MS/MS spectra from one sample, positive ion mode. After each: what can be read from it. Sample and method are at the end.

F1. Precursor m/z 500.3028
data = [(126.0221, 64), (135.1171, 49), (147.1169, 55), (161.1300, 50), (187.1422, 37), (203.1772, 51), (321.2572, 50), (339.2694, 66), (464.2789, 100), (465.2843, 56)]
[M+H]+ of C26H45NO6S; a weak lead is Taurochenodeoxycholic acid, CC(CCC(=O)NCCS(=O)(=O)O)C1CCC2C3C(O)CC4CC(O)CCC4(C)C3CCC12C or something close to it. Likely class: Steroids and steroid derivatives. RT 388 s.
Structure candidates for C26H45NO6S [M+H]+, most likely first: Taurodeoxycholic acid, CC(CCC(=O)NCCS(=O)(=O)O)C1CCC2C3CCC4CC(O)CCC4(C)C3CC(O)C12C (13%); CC(CCC(=O)NCCS(=O)(=O)O)C1CCC2C1C(C)CC1C2C(O)CC2CC(O)CCC21C (3%); Taurochenodeoxycholic acid, CC(CCC(=O)NCCS(=O)(=O)O)C1CCC2C3C(O)CC4CC(O)CCC4(C)C3CCC12C (3%); other (81%)
Fragment ions: 126.0221 C2H8NO3S+; 135.1171 C10H15+; 147.1169 C11H15+; 321.2572 C24H33+; 464.2789 C26H42NO4S+ (2 H2O lost)

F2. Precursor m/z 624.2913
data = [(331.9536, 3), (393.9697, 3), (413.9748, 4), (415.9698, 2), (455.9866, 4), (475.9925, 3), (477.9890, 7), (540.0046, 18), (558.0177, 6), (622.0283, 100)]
The ion is C28H47N3NaO9S+. Another ion of the same compound would help confirm this. Some main peaks are unassigned, so the spectrum may be mixed. RT 390 s.

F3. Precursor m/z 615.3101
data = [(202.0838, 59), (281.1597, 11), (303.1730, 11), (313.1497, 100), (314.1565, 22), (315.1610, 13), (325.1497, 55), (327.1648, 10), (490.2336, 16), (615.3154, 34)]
Tentatively Urobilinogen, CCC1=C(C)C(Cc2[nH]c(Cc3[nH]c(CC4NC(=O)C(C)=C4CC)c(C)c3CCC(=O)O)c(CCC(=O)O)c2C)NC1=O (C33H44N4O6, [M+Na]+). Likely class: Tetrapyrroles and derivatives. A better scan would help confirm this. RT 420 s.
Structure candidates for C33H44N4O6 [M+Na]+, most likely first: Urobilinogen, CCC1=C(C)C(Cc2[nH]c(Cc3[nH]c(CC4NC(=O)C(C)=C4CC)c(C)c3CCC(=O)O)c(CCC(=O)O)c2C)NC1=O (66%); CCC1=C(C)C(Cc2[nH]c(Cc3[nH]c(CC4NC(=O)C(CC)=C4C)c(C)c3CCC(=O)O)c(CCC(=O)O)c2C)NC1=O (6%); other (28%)
Fragment ions: 202.0838 C10H13NNaO2+; 314.1565 C13H25NNaO6+; 615.3154 precursor

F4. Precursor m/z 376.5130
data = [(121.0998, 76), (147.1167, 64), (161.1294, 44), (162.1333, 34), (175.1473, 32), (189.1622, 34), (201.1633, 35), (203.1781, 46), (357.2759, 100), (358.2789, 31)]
Low-mass fragments fit 147.1167 C11H15+. RT 469 s.

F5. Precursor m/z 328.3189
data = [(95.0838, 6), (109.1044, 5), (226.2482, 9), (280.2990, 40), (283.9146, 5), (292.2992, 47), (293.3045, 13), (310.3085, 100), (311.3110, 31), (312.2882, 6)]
Likely formula C20H41NO2 ([M+H]+, ion C20H42NO2+). RT 543 s.
Structure candidates for C20H41NO2 [M+H]+, most likely first: N,N-Dimethylsphingosine, CCCCCCCCCCCCCC=CC(O)C(CO)N(C)C (10%); other (90%)
Fragment ions: 280.2990 C19H38N+ (CH4O2 lost); 292.2992 C20H38N+ (2 H2O lost); 310.3085 C20H40NO+ (H2O lost); 312.2882 C19H38NO2+ (CH4 lost)

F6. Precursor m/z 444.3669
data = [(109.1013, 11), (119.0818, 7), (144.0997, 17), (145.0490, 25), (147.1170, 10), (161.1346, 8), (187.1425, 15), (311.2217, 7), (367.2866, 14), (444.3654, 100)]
Low-mass fragments fit 147.1170 C11H15+, 109.1013 C8H13+. RT 546 s.

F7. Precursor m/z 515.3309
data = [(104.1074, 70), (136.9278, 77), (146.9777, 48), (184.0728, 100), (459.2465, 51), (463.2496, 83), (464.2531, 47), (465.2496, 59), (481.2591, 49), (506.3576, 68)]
Low-mass fragments fit 104.1074 C5H14NO+. Often a marker: 104.1074 (choline); isomers are possible. RT 570 s.

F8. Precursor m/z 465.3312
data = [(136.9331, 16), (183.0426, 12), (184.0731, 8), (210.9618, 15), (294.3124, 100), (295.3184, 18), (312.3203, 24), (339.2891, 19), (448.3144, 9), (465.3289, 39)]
The ion is C29H46NaO3+. Another ion of the same compound would help confirm this. RT 592 s.

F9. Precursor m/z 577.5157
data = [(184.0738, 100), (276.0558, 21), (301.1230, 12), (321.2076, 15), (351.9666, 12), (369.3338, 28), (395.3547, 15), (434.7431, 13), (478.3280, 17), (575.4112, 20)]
Tentative formulas, best first: C37H69O4+ 0.19. RT 602 s.

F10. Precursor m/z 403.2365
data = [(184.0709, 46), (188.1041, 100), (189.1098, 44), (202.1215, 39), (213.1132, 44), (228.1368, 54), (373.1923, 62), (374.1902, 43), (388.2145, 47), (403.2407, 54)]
Not annotated. RT 610 s.

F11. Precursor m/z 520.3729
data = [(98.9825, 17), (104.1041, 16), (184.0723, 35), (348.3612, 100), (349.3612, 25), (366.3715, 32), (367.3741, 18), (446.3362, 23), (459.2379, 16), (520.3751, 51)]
Ion formula probably C27H55NO6P+. Likely class: Glycerophospholipids. RT 631 s.
Fragment ions: 348.3612 C24H46N+; 366.3715 C24H48NO+; 446.3362 C24H49NO4P+ (C3H6O2 lost); 520.3751 precursor

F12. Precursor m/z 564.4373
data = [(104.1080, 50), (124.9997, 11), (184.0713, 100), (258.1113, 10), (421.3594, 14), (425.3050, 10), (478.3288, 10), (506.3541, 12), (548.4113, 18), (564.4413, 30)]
The ion is C30H63NO6P+. RT 631 s.

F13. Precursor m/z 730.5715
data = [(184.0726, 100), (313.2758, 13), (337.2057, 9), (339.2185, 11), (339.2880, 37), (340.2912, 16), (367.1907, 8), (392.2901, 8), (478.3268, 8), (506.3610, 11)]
Ion formula probably C41H81NO7P+. Likely class: Glycerophospholipids. RT 650 s.
Fragment ions: 313.2758 C22H35N+•; 339.2185 C22H29NO2+•; 339.2880 C21H39O3+; 392.2901 C20H43NO4P+; 478.3268 C24H49NO6P+; 506.3610 C26H53NO6P+

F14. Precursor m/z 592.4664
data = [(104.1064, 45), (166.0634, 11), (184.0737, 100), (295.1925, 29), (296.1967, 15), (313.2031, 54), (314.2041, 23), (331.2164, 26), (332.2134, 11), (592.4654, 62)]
Tentatively the lipid LPC O-24:1 (C32H66NO6P, [M+H]+). RT 676 s.
Fragment ions: 104.1064 C5H14NO+; 166.0634 C5H13NO3P+; 296.1967 C13H31NO4P+; 592.4654 precursor

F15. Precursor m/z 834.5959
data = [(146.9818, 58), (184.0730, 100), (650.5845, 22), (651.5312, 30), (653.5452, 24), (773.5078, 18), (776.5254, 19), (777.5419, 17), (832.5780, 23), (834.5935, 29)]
Likely formula C48H84NO8P ([M+H]+, ion C48H85NO8P+). Likely class: Glycerophospholipids. RT 693 s.
Fragment ions: 776.5254 C44H75NO8P+ (C4H10 lost); 777.5419 C45H78O8P+ (C3H7N lost); 834.5935 precursor

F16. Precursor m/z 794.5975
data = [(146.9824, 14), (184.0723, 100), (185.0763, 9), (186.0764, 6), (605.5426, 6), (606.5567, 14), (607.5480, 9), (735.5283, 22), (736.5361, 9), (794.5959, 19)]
Losses from the precursor: C3H9N to 735.5283. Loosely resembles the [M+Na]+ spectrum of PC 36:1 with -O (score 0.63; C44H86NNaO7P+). RT 701 s.

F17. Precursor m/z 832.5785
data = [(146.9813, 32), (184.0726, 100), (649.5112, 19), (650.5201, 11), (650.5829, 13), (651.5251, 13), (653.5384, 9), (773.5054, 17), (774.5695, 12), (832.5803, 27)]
Ion formula probably C46H84NNaO8P+. Likely class: Glycerophospholipids. RT 733 s.
Fragment ions: 146.9813 C2H5NaO4P+; 650.5201 C37H74NNaO4P+; 773.5054 C43H75NaO8P+ (C3H9N lost); 832.5803 precursor

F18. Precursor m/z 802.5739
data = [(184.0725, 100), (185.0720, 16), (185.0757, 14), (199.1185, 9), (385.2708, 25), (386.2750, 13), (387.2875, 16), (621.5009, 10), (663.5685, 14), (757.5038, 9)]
Ion formula probably C47H81NO7P+. Likely class: Glycerophospholipids. RT 842 s.
Fragment ions: 387.2875 C25H39O3+; 663.5685 C45H75O3+

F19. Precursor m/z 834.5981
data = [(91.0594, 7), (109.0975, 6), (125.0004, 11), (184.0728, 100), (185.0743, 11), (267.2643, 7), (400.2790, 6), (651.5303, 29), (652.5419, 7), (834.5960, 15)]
Likely formula C48H84NO8P ([M+H]+, ion C48H85NO8P+). Likely class: Glycerophospholipids. RT 855 s.
Fragment ions: 125.0004 C2H6O4P+; 400.2790 C18H43NO6P+; 834.5960 precursor

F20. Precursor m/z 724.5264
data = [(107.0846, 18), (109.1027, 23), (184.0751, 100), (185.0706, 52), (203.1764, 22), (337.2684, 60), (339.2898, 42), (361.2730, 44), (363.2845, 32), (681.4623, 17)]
Ion formula probably C41H75NO7P+. RT 861 s.

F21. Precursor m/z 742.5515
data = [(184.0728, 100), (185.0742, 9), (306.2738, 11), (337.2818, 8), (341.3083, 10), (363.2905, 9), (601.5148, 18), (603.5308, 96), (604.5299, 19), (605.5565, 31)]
No confident match or formula. RT 863 s.

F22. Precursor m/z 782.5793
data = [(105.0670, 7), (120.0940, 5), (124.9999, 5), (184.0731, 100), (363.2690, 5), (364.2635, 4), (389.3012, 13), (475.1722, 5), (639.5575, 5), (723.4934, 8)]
Tentatively the lipid SM 38:6;O3 (C43H77N2O7P, [M+NH4]+). RT 877 s.
Fragment ions: 124.9999 C2H6O4P+; 363.2690 C26H35O+; 364.2635 C25H34NO+

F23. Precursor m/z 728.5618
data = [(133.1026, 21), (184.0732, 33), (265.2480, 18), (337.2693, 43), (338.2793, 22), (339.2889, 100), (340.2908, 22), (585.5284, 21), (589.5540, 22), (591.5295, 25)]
No annotation. RT 880 s.

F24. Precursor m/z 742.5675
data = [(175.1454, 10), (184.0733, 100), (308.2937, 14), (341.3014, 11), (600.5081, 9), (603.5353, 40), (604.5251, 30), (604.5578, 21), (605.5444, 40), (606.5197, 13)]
No confident match or formula. RT 891 s.

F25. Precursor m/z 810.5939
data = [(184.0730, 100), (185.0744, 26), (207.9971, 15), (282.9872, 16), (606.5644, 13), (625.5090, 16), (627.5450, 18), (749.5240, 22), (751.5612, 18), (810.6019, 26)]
Probably PC 38:4, C46H84NO8P, as [M+H]+. RT 911 s.
Fragment ions: 625.5090 C40H67NO4+•; 751.5612 C44H80O7P+ (C2H5NO lost); 810.6019 precursor

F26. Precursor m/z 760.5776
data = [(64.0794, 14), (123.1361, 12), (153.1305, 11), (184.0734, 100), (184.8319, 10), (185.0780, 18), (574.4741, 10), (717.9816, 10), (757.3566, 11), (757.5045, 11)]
Probably PC 34:1, C42H82NO8P, as [M+H]+. A better scan would help confirm this. RT 951 s.

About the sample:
Organism or sample type: Mus musculus
MS platform: maXis
Preparation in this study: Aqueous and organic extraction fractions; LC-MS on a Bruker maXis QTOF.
Extract: aqueous
Data set: Mouse dataset
Accession: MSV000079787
